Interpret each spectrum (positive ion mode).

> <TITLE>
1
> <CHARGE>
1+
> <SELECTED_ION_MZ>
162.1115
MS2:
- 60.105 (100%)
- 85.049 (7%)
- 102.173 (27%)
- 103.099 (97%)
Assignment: Best ion formula, uncertain: C7H16NO3+. A better scan would help confirm this. Much of the strong signal is not assigned to this ion. Eluted at 1.9 min.

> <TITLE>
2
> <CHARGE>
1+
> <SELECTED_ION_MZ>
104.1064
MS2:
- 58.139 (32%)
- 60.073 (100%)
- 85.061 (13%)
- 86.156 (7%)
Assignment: Best ion formula, uncertain: C5H14NO+. A better scan would help confirm this. Much of the strong signal is not assigned to this ion. Eluted at 1.9 min.

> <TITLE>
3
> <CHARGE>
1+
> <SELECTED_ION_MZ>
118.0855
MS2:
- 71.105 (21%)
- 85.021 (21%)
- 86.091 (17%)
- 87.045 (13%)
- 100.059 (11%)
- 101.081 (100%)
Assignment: Best ion formula, uncertain: C5H12NO2+. Much of the strong signal is not assigned to this ion. Eluted at 1.9 min.

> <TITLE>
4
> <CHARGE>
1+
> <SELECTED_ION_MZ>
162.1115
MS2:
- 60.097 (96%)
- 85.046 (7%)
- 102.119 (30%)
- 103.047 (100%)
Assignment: Best ion formula, uncertain: C7H16NO3+. Much of the strong signal is not assigned to this ion. Eluted at 1.9 min.

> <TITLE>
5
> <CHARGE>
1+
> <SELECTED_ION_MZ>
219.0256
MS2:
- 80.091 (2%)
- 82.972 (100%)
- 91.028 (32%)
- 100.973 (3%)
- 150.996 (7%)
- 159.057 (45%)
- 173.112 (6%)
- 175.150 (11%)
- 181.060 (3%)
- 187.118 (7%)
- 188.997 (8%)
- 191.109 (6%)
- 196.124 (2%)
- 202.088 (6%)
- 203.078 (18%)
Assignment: Likely inorganic or metal-containing ion. A better scan would help confirm this. Estimated probability 0.78. Eluted at 2.0 min.

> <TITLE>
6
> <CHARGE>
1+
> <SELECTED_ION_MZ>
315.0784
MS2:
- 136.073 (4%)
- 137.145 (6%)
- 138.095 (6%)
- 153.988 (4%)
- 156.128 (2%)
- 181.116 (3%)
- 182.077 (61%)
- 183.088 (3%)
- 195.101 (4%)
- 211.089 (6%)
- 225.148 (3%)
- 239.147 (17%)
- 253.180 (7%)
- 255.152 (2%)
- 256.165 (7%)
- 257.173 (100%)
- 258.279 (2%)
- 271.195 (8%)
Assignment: Best ion formula, uncertain: C10H16N2NaO8+. A better scan would help confirm this. Much of the strong signal is not assigned to this ion. Eluted at 2.1 min.

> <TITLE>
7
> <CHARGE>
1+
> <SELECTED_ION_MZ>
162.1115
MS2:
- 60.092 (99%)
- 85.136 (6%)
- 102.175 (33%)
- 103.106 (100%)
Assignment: Best ion formula, uncertain: C7H16NO3+. A better scan would help confirm this. Much of the strong signal is not assigned to this ion. Eluted at 2.1 min.

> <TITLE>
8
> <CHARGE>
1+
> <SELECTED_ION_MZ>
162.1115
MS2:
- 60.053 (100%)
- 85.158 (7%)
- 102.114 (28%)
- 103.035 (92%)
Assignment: Best ion formula, uncertain: C7H16NO3+. Much of the strong signal is not assigned to this ion. Eluted at 2.1 min.

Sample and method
Sample origin: Homo sapiens
Instrument: LTQ Orbitrap Velos (Thermo Scientific)
Material: maternal plasma
Dataset: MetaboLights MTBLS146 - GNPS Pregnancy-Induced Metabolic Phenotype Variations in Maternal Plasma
Keywords: Homo sapiens
MassIVE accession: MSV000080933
